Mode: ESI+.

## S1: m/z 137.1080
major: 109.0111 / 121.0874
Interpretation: Composition C8H13N2+; not identified further. This scan alone may not settle the call. Much of the strong signal is not assigned to this ion. The spectrum may be mixed. Elutes at 12.7 min. CE 15.

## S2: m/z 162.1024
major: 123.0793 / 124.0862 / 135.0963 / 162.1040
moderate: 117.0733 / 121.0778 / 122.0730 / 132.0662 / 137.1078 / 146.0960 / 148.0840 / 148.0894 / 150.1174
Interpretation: Best ion formula, uncertain: C9H12N3+. The call may need more than this one scan. Much of the strong signal is not assigned to this ion. The spectrum may be mixed. Elutes at 12.5 min. CE 15.

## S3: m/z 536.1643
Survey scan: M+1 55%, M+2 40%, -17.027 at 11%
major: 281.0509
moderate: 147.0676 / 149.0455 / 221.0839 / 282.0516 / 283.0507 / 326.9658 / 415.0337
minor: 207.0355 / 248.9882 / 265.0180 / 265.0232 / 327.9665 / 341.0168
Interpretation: Likely siloxane background ion. Confidence 0.95. Elutes at 12.7 min. CE 15.

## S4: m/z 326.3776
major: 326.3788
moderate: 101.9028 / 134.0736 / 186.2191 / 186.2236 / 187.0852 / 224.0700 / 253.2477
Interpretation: Best ion formula, uncertain: C22H48N+. Much of the strong signal is not assigned to this ion. The spectrum may be mixed. Elutes at 12.7 min. CE 15.

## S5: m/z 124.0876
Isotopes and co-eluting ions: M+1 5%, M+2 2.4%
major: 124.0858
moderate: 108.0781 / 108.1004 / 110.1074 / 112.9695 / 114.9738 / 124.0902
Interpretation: Composition C6H10N3+; not identified further. This scan alone may not settle the call. Elutes at 12.6 min. CE 15.

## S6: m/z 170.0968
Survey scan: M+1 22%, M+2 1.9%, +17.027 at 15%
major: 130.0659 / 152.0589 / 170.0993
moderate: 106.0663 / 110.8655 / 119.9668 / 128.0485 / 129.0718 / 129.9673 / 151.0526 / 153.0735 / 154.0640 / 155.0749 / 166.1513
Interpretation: By mass alone: 130.0659 C9H8N+, 106.0663 C7H8N+. Formula: undetermined. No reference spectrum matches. Elutes at 12.6 min. CE 15.

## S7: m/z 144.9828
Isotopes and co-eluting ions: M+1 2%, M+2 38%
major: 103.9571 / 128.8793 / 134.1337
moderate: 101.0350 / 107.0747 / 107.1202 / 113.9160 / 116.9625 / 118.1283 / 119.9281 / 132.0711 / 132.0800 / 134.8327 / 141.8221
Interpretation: Best ion formula, uncertain: C5H2N2NaS+. This scan alone may not settle the call. Much of the strong signal is not assigned to this ion. Elutes at 12.9 min. CE 15.

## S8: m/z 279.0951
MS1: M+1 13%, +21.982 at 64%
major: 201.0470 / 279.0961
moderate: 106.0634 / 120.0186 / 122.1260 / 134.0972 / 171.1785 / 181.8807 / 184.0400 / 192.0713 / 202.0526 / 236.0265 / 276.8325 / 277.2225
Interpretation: Composition C18H16OP+; not identified further. This scan alone may not settle the call. Much of the strong signal is not assigned to this ion. Elutes at 12.4 min. CE 15.

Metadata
Instrument: Waters SYNAPT G2-S
